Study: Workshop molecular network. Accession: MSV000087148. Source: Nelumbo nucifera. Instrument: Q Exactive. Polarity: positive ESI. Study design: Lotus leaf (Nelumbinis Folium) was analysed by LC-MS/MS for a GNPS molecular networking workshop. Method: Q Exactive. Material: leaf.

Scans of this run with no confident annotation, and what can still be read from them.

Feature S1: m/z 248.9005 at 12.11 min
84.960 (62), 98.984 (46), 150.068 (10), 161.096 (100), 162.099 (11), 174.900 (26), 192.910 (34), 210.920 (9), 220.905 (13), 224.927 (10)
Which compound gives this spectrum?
Reads as inorganic or metal-containing ion. Estimated probability 0.80.

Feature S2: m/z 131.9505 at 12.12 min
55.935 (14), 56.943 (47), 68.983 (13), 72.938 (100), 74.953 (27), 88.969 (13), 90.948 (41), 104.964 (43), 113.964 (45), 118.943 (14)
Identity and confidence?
Reads as inorganic or metal-containing ion. Estimated probability 0.80.

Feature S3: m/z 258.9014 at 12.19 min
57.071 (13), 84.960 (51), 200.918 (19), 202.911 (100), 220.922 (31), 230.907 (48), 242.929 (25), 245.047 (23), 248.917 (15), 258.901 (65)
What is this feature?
Reads as inorganic or metal-containing ion. Estimated probability 0.80.

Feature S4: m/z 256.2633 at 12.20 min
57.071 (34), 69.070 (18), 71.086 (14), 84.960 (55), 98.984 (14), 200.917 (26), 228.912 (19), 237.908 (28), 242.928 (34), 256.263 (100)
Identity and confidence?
Best ion formula, uncertain: C16H34NO+. Much of the strong signal is not assigned to this ion.

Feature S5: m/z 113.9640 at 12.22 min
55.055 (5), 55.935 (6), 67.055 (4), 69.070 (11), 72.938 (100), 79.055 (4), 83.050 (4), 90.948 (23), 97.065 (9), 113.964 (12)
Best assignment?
Probably not a sample metabolite as such: iron adduct ion, FeC2H4NO+. Estimated probability 0.95.

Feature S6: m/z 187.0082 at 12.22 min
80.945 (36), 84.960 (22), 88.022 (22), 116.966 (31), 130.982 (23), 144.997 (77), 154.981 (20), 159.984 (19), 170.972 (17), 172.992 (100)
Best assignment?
Reads as inorganic or metal-containing ion. Estimated probability 0.80.

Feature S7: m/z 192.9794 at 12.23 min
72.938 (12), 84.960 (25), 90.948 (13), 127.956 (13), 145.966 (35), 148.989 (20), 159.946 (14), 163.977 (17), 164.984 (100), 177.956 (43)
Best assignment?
Reads as inorganic or metal-containing ion. Estimated probability 0.80.

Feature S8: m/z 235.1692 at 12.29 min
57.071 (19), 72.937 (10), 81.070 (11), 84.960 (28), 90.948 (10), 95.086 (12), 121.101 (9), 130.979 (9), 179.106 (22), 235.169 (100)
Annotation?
Composition C15H23O2+; not identified further.

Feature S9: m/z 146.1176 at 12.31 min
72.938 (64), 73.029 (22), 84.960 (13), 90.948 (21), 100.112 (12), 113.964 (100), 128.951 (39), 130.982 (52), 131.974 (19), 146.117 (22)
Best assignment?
Composition C7H16NO2+; not identified further. Much of the strong signal is not assigned to this ion.

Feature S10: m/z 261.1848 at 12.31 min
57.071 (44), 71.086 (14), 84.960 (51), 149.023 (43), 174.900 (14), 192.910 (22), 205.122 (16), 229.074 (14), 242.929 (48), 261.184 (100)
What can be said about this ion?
Best ion formula, uncertain: C17H25O2+. This spectrum alone may not be enough to confirm it. Much of the strong signal is not assigned to this ion.

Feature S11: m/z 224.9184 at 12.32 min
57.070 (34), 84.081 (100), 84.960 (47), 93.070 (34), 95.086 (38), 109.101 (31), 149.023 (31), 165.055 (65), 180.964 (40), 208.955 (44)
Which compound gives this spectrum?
Formula: undetermined. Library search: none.

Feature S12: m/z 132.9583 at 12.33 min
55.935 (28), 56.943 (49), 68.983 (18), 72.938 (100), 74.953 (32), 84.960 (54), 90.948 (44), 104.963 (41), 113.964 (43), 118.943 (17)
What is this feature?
Reads as inorganic or metal-containing ion. Estimated probability 0.80.

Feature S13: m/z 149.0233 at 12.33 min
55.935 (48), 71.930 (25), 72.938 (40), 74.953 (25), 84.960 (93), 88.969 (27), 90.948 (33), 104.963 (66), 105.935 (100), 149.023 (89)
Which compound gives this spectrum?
Composition C8H5O3+; not identified further. May be an in-source fragment. Much of the strong signal is not assigned to this ion.

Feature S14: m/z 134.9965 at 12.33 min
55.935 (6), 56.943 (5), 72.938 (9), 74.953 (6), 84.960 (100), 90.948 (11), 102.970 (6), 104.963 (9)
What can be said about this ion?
Reads as inorganic or metal-containing ion. Estimated probability 0.80.

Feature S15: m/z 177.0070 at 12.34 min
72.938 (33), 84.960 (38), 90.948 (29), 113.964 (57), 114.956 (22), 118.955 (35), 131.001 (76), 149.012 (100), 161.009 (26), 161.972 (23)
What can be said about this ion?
Reads as inorganic or metal-containing ion. Estimated probability 0.65.
